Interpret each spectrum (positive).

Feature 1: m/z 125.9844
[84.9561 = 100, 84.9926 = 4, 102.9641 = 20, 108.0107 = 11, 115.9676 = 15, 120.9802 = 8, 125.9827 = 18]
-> Likely calcium adduct ion: CaC3H4NO2+. Elutes at 0.9 min.

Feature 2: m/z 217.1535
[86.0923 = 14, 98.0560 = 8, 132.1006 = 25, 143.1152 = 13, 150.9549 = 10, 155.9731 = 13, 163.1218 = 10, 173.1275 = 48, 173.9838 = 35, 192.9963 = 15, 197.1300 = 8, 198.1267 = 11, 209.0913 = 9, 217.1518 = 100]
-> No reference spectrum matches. Formula: undetermined. Mass differences fit 3 H2O to 163.1218. Elutes at 0.9 min.

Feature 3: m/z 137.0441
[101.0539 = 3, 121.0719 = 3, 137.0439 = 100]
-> Tentative composition C4H9O5+. This scan alone may not settle the call. Elutes at 1.0 min.

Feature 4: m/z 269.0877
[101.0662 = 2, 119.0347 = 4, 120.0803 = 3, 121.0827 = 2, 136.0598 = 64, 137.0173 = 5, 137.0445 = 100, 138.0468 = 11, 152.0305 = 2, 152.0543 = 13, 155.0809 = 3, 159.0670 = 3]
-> [M+H]+ of C10H12N4O5, probably Inosine, O=c1nc[nH]c2c1ncn2C1OC(CO)C(O)C1O. Class: Purine nucleosides. Elutes at 1.1 min.
Peak formulas, by exact mass: m/z 152.0543 C4H10NO5+ | m/z 137.0445 C5H5N4O+ (piece *n1cnc2c(=O)nc[nH]c21) | m/z 136.0598 C4H10NO4+ | m/z 119.0347 C5H3N4+
Chance of each structure for C10H12N4O5 [M+H]+: 87% Inosine, O=c1nc[nH]c2c1ncn2C1OC(CO)C(O)C1O | 13% something else

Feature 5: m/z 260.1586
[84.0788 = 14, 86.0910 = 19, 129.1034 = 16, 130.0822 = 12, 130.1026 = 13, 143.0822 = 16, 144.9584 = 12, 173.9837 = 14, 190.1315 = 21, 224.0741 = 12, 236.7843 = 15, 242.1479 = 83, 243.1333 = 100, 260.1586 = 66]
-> Tentative composition C11H22N3O4+. This scan alone may not settle the call. Elutes at 1.1 min.

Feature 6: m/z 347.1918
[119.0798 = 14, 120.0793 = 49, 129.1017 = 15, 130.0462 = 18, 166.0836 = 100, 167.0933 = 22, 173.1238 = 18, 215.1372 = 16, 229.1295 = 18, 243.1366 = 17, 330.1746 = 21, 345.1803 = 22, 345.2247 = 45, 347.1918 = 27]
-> Tentative composition C14H27N4O6+. This scan alone may not settle the call. Elutes at 1.1 min.

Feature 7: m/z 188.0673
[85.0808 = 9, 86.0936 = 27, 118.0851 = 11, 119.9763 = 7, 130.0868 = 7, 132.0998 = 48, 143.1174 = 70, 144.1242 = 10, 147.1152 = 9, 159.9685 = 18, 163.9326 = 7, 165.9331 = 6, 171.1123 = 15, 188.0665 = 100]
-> Tentative composition C6H10N3O4+. This scan alone may not settle the call. Much of the strong signal is not assigned to this ion. Elutes at 1.2 min.

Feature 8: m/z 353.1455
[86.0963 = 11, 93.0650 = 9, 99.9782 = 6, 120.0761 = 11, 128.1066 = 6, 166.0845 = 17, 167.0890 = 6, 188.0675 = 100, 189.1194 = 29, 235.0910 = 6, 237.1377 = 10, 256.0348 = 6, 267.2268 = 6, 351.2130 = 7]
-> Tentative composition C18H22N2NaO4+. This ion alone may not settle the call. Elutes at 1.2 min.
Peak formulas, by exact mass: m/z 237.1377 C16H17N2+ | m/z 188.0675 C9H11NNaO2+ | m/z 166.0845 C9H12NO2+ | m/z 128.1066 C7H14NO+ | m/z 93.0650 C2H9N2O2+ | m/z 86.0963 C5H12N+

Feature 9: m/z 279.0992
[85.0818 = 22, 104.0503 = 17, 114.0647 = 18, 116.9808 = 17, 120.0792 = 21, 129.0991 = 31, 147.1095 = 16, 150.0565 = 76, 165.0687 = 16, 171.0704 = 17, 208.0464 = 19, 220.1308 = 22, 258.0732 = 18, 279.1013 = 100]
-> Composition C10H19N2O5S+; not identified further. This scan alone may not settle the call. Elutes at 1.2 min.

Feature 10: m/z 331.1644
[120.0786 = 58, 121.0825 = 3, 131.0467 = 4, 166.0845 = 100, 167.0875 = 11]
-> Composition C18H23N2O4+; not identified further. This scan alone may not settle the call. Elutes at 1.2 min.
Peak formulas, by exact mass: m/z 166.0845 C9H12NO2+

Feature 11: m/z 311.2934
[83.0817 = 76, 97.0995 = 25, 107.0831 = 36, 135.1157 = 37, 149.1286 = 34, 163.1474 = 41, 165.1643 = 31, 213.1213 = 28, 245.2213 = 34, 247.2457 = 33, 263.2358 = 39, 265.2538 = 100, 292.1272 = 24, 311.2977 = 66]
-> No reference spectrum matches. Formula: undetermined. Elutes at 1.2 min.

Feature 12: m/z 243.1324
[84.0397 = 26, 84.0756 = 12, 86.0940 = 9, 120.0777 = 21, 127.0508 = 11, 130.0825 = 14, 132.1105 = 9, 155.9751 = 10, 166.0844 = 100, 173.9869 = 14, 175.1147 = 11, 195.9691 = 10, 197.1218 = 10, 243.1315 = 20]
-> C11H19N2O4+; most likely C11H18N2O4 as [M+H]+. No structure assigned. This scan alone may not settle the call. Elutes at 1.3 min.
Peak formulas, by exact mass: m/z 243.1315 C11H19N2O4+ precursor | m/z 166.0844 C9H12NO2+ (loss of C2H7NO2)
Chance of each structure for C11H18N2O4 [M+H]+: 7% Pyroglutamylleucine, CC(C)CC(NC(=O)C1CCC(=O)N1)C(=O)O | 5% PyroglutamylIsoleucine, CCC(C)C(NC(=O)C1CCC(=O)N1)C(=O)O | 88% something else

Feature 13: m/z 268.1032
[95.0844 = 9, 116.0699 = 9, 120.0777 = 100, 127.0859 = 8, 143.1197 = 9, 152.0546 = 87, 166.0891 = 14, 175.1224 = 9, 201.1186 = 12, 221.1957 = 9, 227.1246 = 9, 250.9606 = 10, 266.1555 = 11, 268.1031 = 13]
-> Composition C10H14N5O4+; not identified further. This scan alone may not settle the call. Elutes at 1.3 min.

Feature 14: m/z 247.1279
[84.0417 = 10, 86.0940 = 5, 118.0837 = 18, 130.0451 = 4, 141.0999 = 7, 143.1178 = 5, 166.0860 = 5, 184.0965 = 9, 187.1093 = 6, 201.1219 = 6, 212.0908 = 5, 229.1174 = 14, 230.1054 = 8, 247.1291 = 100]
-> Composition C10H19N2O5+; not identified further. Elutes at 1.3 min.

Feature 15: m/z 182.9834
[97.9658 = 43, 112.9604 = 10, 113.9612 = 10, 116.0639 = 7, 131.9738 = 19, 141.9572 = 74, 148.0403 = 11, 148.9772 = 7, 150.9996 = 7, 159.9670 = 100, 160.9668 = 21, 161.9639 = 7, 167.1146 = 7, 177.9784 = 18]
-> Likely inorganic or metal-containing ion. Elutes at 1.4 min.

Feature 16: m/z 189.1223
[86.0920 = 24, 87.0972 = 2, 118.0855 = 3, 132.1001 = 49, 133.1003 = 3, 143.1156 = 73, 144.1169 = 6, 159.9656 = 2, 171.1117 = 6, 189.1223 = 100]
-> Composition C8H17N2O3+; not identified further. This scan alone may not settle the call. Elutes at 1.4 min.

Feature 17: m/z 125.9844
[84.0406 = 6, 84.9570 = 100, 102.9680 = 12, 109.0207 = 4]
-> Likely calcium adduct ion: CaC3H4NO2+. Elutes at 1.4 min.

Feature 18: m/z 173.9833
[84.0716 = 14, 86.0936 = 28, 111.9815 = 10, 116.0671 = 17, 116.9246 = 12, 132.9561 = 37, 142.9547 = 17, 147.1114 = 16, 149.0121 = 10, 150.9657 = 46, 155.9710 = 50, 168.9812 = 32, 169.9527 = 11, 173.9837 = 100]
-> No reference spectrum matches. Formula: undetermined. Mass differences fit H2O to 155.9710. Elutes at 1.4 min.

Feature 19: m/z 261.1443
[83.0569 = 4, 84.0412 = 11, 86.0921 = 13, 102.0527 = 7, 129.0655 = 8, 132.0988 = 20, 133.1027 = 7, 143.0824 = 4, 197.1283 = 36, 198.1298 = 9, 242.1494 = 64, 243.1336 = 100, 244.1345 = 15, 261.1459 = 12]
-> C11H21N2O5+; most likely C11H20N2O5 as [M+H]+. No structure assigned. This scan alone may not settle the call. Elutes at 1.4 min.
Peak formulas, by exact mass: m/z 261.1459 C11H21N2O5+ precursor | m/z 243.1336 C11H19N2O4+ (loss of H2O) | m/z 197.1283 C10H17N2O2+ (loss of CH2O2 + H2O) | m/z 129.0655 C5H9N2O2+

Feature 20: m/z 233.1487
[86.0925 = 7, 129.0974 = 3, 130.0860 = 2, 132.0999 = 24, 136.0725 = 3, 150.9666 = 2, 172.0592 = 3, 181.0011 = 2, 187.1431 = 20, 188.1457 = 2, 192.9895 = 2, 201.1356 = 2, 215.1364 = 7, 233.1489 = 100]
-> C10H21N2O4+; most likely C10H20N2O4 as [M+H]+. No structure assigned. Elutes at 1.4 min.

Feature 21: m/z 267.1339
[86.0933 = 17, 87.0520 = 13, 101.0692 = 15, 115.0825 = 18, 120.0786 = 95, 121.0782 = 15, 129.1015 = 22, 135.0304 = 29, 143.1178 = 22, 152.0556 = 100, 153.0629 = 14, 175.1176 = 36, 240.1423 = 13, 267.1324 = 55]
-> Tentative composition C13H19N2O4+. This scan alone may not settle the call. Elutes at 1.4 min.

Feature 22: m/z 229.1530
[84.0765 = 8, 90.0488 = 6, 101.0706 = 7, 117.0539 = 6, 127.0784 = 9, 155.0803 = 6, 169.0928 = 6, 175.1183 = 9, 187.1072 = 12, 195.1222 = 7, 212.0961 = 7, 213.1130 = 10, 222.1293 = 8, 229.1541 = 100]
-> Tentative composition C11H21N2O3+. This scan alone may not settle the call. Elutes at 1.5 min.

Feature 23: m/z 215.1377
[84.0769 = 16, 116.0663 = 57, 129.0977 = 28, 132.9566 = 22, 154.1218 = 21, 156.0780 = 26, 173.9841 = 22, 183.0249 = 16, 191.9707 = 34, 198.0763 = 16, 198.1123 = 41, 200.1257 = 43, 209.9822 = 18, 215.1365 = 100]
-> Composition C10H19N2O3+; not identified further. This scan alone may not settle the call. Much of the strong signal is not assigned to this ion. Elutes at 1.5 min.

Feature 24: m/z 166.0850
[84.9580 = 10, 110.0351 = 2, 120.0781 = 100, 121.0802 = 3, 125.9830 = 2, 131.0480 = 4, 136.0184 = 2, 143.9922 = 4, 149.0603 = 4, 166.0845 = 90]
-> Composition C9H12NO2+; not identified further. This scan alone may not settle the call. Elutes at 1.5 min.

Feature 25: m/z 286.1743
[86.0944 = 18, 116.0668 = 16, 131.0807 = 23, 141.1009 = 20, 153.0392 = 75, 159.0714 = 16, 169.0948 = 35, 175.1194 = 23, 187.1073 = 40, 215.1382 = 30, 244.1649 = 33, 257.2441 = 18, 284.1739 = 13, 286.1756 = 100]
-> Tentative composition C13H24N3O4+. This scan alone may not settle the call. Elutes at 1.5 min.

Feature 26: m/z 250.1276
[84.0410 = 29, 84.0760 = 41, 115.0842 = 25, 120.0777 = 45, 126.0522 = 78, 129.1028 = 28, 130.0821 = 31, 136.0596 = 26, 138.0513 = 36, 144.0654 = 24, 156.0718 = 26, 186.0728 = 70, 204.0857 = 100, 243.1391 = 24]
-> Composition C10H20NO6+; not identified further. This scan alone may not settle the call. Elutes at 1.5 min.

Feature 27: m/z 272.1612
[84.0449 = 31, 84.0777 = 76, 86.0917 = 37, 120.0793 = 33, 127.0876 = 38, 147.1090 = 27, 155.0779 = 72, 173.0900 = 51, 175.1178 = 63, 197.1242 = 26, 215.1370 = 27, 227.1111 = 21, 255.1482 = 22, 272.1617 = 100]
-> Tentative composition C12H22N3O4+. This scan alone may not settle the call. Elutes at 1.5 min.

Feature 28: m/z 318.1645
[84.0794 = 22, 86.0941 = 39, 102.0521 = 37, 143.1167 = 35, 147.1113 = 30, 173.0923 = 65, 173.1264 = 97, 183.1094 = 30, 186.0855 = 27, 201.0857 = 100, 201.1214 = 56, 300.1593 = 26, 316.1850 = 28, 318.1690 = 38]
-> Composition C13H24N3O6+; not identified further. This scan alone may not settle the call. Elutes at 1.6 min.

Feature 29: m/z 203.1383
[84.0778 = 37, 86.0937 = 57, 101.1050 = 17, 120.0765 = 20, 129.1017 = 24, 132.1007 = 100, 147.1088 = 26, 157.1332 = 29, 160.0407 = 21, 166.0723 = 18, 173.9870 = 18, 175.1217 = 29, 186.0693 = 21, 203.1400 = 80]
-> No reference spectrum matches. Formula: undetermined. Mass differences fit CH2O2 to 157.1332. Fragments with one fitting formula: 157.1332 C8H17N2O+, 129.1017 C6H13N2O+. Elutes at 1.6 min.

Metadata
Organism: Mus musculus
MS platform: maXis
Sample: health: NASH, HCC, no IgA; method: reverse phase C18, ESI positive, maXis Impact HD; material: feces; antibiotics: none; treatment: high-fat diet; time: 11 months; extract: ethanol-water (9:1); genotype: Iga knockout; strain: C57Bl/6
Data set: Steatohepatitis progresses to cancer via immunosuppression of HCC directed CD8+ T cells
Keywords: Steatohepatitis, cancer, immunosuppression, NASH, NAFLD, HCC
